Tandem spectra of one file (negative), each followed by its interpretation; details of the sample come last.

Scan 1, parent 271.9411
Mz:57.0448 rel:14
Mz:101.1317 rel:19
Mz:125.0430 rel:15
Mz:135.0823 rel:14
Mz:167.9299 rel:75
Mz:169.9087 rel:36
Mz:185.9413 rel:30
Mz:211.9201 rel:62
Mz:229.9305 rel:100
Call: Reads as inorganic or metal-containing ion. Estimated probability 0.80. RT 10.5 min. CE 40.

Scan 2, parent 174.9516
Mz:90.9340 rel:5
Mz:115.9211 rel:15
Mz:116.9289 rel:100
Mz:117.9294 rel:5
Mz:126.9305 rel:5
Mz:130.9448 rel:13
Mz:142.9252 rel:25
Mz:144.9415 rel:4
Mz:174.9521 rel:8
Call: Reads as inorganic or metal-containing ion. Estimated probability 0.80. RT 10.5 min. CE 40.

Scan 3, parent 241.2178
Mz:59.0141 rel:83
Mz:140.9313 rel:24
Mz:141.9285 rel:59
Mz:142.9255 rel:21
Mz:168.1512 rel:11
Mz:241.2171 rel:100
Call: Likely formula C15H30O2 ([M-H]-, ion C15H29O2-). The spectrum may be mixed. RT 10.5 min. CE 40.

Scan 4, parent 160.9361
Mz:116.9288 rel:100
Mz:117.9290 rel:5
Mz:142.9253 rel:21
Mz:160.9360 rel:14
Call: Reads as inorganic or metal-containing ion. Estimated probability 0.80. RT 10.6 min. CE 40.

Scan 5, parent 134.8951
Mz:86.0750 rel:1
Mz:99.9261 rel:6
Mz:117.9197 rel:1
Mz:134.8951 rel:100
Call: Reads as inorganic or metal-containing ion. This scan alone may not settle the call. Estimated probability 0.78. RT 10.5 min. CE 40.

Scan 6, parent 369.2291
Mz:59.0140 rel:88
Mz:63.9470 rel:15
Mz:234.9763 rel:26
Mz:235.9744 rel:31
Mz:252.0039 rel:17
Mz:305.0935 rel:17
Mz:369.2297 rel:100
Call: Ion formula C20H33O6-; adduct and structure open. The spectrum may be mixed. RT 10.5 min. CE 40.

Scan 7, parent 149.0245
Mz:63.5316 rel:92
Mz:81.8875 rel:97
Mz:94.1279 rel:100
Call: Ion formula probably C8H5O3-. This scan alone may not settle the call. Some main peaks are unassigned, so the spectrum may be mixed. RT 10.5 min. CE 40.

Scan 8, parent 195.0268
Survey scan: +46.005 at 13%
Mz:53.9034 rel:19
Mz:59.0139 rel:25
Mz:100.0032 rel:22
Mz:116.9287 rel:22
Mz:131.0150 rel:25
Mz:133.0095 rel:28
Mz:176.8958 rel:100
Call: Reads as inorganic or metal-containing ion. This scan alone may not settle the call. Estimated probability 0.78. RT 10.3 min. CE 40.

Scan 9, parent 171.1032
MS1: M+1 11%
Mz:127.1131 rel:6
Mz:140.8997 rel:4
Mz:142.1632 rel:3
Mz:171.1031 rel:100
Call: Ion formula C9H15O3-; adduct and structure open. RT 10.3 min. CE 40.

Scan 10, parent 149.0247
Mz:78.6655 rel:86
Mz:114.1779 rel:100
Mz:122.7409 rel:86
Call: Ion formula probably C8H5O3-. This scan alone may not settle the call. Some main peaks are unassigned, so the spectrum may be mixed. RT 10.3 min. CE 40.

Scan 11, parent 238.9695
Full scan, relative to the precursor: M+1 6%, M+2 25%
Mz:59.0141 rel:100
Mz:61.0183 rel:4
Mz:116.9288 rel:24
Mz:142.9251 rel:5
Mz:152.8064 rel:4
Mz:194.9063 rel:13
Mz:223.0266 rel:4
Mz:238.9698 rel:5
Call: Ranked ion formulas (unconfirmed): C6H7O6S2- (35% of fragment height). RT 10.6 min. CE 40.

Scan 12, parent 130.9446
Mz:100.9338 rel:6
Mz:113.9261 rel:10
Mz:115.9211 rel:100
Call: Reads as inorganic or metal-containing ion. Estimated probability 0.80. RT 10.4 min. CE 40.

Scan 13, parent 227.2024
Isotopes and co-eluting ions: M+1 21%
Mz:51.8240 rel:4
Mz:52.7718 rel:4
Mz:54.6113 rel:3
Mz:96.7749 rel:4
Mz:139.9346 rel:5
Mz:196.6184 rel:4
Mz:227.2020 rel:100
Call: Ion formula probably C14H27O2-. This scan alone may not settle the call. RT 10.5 min. CE 40.

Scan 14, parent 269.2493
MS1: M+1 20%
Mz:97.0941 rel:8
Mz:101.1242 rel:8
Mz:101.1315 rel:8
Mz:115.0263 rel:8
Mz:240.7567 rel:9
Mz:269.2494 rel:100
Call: Ion formula C17H33O2-; adduct and structure open. RT 10.6 min. CE 40.

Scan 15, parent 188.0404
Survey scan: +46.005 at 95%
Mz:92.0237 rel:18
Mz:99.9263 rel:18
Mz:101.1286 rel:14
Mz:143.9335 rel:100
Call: Reads as inorganic or metal-containing ion. Estimated probability 0.80. RT 10.6 min. CE 40.

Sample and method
Instrument: Thermo Q Exactive HF hybrid Orbitrap
Sample metadata: run type: pooled QC; chromatography: Reversed phase; Thermo Hypersil GOLD aQ (100 x 2.1mm,1.9um); material: Brain cortex
Dataset: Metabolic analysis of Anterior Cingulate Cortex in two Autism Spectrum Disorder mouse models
